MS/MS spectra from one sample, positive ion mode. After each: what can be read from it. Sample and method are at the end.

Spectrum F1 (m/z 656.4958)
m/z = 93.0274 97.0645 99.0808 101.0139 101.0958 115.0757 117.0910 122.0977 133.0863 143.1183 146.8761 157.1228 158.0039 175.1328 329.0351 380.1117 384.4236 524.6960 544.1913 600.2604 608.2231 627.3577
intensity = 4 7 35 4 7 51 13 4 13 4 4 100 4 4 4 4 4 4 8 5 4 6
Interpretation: Ion C33H70NO11+, likely [M+NH4]+ of C33H66O11; structure open. RT 336 s.
Fragment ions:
- m/z 97.0645 C6H9O+
- m/z 99.0808 C6H11O+
- m/z 101.0958 C6H13O+
- m/z 115.0757 C6H11O2+
- m/z 117.0910 C6H13O2+
- m/z 133.0863 C6H13O3+
- m/z 157.1228 C9H17O2+
Chance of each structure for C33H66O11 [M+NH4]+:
- 0.09 C=CCOCC(C)OCC(C)OCC(C)OCC(C)OCC(C)OCC(C)OCC(C)OCC(C)OCC(C)OCC(C)O (in silico)
- 0.06 C=CCOC(C)COC(C)COC(C)COC(C)COC(C)COC(C)COC(C)COC(C)COC(C)COC(C)CO (in silico)
- 0.05 C=CCOCCCOCCCOCCCOCCCOCCCOCCCOCCCOCCCOCCCOCC(C)O
- 0.03 CCC(C)(C)C(=O)OCC(C)OCC(C)OCC(C)OCC(C)OCC(C)OCC(C)OCC(C)OCC(C)OCC(C)O
- 0.77 something else

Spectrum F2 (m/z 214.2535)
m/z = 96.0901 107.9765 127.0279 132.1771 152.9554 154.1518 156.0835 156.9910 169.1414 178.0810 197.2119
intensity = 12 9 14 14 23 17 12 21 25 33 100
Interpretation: Best ion formula, uncertain: C14H32N+. Much of the strong signal is not assigned to this ion. RT 348 s.

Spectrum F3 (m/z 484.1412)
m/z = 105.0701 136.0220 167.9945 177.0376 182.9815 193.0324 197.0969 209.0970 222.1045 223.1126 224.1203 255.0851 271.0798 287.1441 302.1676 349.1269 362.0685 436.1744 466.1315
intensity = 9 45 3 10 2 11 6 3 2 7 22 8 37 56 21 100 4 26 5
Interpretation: Candidate ion formulas, none certain: C23H27NNaO7S+ 0.65. The first would be C23H27NO7S as [M+Na]+. Under C23H27NNaO7S+: fragments: 466.1315 C23H25NNaO6S+, 436.1744 C23H27NNaO6+, 362.0685 C15H17NNaO6S+, 136.0220 C7H6NS+, 105.0701 C8H9+. RT 356 s.

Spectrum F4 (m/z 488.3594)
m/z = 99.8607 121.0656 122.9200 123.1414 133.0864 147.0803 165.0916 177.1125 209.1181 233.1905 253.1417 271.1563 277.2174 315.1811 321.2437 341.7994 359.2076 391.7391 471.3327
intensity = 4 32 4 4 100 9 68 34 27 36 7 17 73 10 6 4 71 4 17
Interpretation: Likely CC(C)(C)CC(C)(C)c1ccc(OCCOCCOCCOCCOCCOCCO)cc1 (C26H46O7, [M+NH4]+). RT 375 s.
Fragment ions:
- m/z 121.0656 C8H9O+
- m/z 147.0803 C10H11O+
- m/z 165.0916 C10H13O2+
- m/z 209.1181 C12H17O3+
- m/z 233.1905 C16H25O+ (*CCOc1ccc(C(C)(C)CC(C)(C)C)cc1)
- m/z 315.1811 C16H27O6+
- m/z 359.2076 C18H31O7+ (*c1ccc(OCCOCCOCCOCCOCCOCCO)cc1)
- m/z 471.3327 C26H47O7+ (loss of NH3)
Chance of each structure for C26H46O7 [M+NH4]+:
- 0.73 CC(C)(C)CC(C)(C)c1ccc(OCCOCCOCCOCCOCCOCCO)cc1
- 0.27 something else

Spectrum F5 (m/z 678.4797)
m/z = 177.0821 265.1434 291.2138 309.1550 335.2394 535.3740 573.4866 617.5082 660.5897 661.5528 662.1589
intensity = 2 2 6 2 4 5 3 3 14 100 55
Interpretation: Ion formula C35H68NO11+; adduct and structure open. This scan alone may not settle the call. Much of the strong signal is not assigned to this ion. RT 388 s.

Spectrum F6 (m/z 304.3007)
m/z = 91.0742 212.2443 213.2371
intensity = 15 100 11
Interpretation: Best ion formula, uncertain: C21H38N+. Much of the strong signal is not assigned to this ion. RT 394 s.

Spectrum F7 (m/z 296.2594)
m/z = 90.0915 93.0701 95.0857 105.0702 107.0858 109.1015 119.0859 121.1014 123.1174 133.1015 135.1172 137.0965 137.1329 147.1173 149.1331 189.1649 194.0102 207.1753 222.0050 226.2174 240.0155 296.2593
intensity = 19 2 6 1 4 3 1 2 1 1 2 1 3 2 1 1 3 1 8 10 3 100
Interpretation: Best ion formula, uncertain: C18H34NO2+. RT 402 s.
Fragment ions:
- m/z 90.0915 C4H12NO+
- m/z 93.0701 C7H9+
- m/z 95.0857 C7H11+
- m/z 105.0702 C8H9+
- m/z 107.0858 C8H11+
- m/z 109.1015 C8H13+
- m/z 119.0859 C9H11+
- m/z 121.1014 C9H13+
- m/z 123.1174 C9H15+
- m/z 133.1015 C10H13+
- m/z 135.1172 C10H15+
- m/z 137.0965 C9H13O+
- m/z 137.1329 C10H17+
- m/z 147.1173 C11H15+
- m/z 149.1331 C11H17+
- m/z 207.1753 C14H23O+ (loss of C4H11NO)
- m/z 226.2174 C14H28NO+ (loss of C4H6O)
- m/z 296.2593 precursor

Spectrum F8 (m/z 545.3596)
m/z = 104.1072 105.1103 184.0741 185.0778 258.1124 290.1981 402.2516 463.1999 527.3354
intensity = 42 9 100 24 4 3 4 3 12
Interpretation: Candidate ion formulas, none certain: C31H49N2O6+ 0.43. By mass alone: 104.1072 C5H14NO+. Often a marker: 104.1072 (choline); isomers are possible. RT 409 s.

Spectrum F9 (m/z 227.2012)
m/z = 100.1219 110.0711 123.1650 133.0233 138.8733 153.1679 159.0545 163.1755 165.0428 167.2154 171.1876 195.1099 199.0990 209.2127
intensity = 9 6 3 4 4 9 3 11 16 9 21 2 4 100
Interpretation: Ion formula C14H27O2+; adduct and structure open. This scan alone may not settle the call. Much of the strong signal is not assigned to this ion. RT 415 s.

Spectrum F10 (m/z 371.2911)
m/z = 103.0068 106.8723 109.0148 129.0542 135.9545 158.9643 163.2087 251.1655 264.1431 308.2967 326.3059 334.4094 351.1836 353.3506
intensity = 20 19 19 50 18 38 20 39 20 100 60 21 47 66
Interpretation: Best ion formula, uncertain: C20H39N2O4+. Another ion of the same compound would help confirm this. Much of the strong signal is not assigned to this ion. RT 419 s.

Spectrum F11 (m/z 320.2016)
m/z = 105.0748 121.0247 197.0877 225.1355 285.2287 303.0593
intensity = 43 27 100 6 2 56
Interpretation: Ion formula C22H26NO+; adduct and structure open. This scan alone may not settle the call. Much of the strong signal is not assigned to this ion. RT 425 s.

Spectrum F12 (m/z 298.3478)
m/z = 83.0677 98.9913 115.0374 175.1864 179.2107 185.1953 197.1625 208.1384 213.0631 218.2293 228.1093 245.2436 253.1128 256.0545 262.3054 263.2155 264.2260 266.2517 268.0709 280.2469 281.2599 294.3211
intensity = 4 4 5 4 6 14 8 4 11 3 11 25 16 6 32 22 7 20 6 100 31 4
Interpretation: Best ion formula, uncertain: C20H44N+. This scan alone may not settle the call. Much of the strong signal is not assigned to this ion. RT 427 s.

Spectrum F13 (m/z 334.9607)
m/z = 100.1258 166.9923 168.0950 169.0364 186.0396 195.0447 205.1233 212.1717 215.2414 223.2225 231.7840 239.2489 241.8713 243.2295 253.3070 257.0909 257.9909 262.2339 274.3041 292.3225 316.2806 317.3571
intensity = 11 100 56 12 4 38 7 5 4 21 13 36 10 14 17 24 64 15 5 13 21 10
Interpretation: Likely inorganic or metal-containing ion. This scan alone may not settle the call. RT 431 s.

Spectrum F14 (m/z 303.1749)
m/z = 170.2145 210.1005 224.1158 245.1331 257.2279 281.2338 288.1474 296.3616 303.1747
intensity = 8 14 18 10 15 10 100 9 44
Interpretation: Best ion formula, uncertain: C22H23O+. Another ion of the same compound would help confirm this. RT 434 s.

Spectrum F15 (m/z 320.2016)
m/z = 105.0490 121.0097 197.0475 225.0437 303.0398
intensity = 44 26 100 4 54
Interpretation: Best ion formula, uncertain: C22H26NO+. This scan alone may not settle the call. Much of the strong signal is not assigned to this ion. RT 435 s.

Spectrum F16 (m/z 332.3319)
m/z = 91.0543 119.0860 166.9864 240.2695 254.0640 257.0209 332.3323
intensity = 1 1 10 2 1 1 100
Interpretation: Ion formula C23H42N+; adduct and structure open. RT 437 s.

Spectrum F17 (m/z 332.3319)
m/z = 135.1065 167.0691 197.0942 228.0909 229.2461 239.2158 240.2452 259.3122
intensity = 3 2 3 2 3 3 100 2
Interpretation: Ion formula C23H42N+; adduct and structure open. This scan alone may not settle the call. Much of the strong signal is not assigned to this ion. RT 438 s.

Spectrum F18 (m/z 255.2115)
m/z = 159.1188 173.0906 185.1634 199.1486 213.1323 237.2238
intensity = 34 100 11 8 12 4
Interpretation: Ion formula C19H27+; adduct and structure open. This scan alone may not settle the call. Much of the strong signal is not assigned to this ion. RT 440 s.

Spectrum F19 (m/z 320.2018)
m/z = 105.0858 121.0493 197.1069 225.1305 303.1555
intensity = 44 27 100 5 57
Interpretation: Ion formula C22H26NO+; adduct and structure open. This scan alone may not settle the call. Much of the strong signal is not assigned to this ion. RT 444 s.

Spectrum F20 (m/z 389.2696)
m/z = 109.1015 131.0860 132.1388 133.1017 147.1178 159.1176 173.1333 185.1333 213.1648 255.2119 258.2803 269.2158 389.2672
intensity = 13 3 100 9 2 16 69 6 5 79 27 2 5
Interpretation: Ion C24H37O4+, likely [M+H]+ of C24H36O4; structure open. RT 445 s.
Fragment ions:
- m/z 109.1015 C8H13+
- m/z 133.1017 C10H13+
- m/z 159.1176 C12H15+
- m/z 173.1333 C13H17+
- m/z 185.1333 C14H17+
- m/z 213.1648 C16H21+
- m/z 255.2119 C19H27+
- m/z 389.2672 precursor
Chance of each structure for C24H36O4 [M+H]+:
- 0.48 CC(C)c1ccc2c(c1)CCC1C(C)(C(=O)OCCOCCO)CCCC21C
- 0.10 CC(C)c1ccc2c(c1)CCC1CC(C)(C(=O)OCCOCCO)CCC21C
- 0.42 something else

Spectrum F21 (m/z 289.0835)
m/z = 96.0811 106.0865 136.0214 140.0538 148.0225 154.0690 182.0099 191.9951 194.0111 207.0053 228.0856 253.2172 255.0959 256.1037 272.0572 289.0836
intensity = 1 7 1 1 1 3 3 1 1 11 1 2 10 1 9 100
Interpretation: Best ion formula, uncertain: C15H17N2S2+. RT 449 s.
Fragment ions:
- m/z 96.0811 C6H10N+
- m/z 136.0214 C7H6NS+
- m/z 140.0538 C7H10NS+
- m/z 148.0225 C8H6NS+
- m/z 154.0690 C8H12NS+
- m/z 182.0099 C8H8NS2+
- m/z 191.9951 C9H6NS2+ (loss of C6H11N)
- m/z 207.0053 C9H7N2S2+ (loss of C6H10)
- m/z 228.0856 C14H14NS+ (loss of CH3NS)
- m/z 255.0959 C15H15N2S+ (loss of H2S)
- m/z 272.0572 C15H14NS2+ (loss of NH3)
- m/z 289.0836 precursor

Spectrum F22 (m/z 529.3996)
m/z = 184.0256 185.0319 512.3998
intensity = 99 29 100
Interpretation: Best ion formula, uncertain: C32H53N2O4+. This scan alone may not settle the call. RT 461 s.

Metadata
Source: Homo sapiens
Mass spectrometer: LTQ Orbitrap Velos
Material: cells
Strain: HEK293T-ACE2
Treatment: SARS-CoV-2 infection (USA-WA1/2020)
Project: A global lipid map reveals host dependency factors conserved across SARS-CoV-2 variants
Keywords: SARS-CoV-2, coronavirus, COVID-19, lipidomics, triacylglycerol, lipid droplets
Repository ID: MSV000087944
